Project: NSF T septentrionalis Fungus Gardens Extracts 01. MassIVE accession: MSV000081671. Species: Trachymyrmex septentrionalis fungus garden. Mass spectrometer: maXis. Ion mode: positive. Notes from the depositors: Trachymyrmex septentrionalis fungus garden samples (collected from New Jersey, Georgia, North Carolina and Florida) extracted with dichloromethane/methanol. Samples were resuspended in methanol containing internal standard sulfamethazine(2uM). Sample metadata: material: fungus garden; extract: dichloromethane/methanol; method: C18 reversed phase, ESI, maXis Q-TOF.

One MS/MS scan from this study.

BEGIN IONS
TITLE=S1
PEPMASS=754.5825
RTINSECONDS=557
245.2256 39 C18H29+
257.2263 64 C19H29+
274.2534 96 C19H32N+
275.2383 70
276.2366 13
290.2468 14 C19H32NO+
292.2623 25 C19H34NO+
364.3578 100 C24H46NO+
365.3602 22
413.2646 27
414.2690 14 C18H40NO9+
556.5059 22
558.5173 15 C41H66+•
574.5222 22
END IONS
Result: Probably HexCer 37:3;O3, C43H79NO9, as [M+H]+. Estimated probability 0.84.
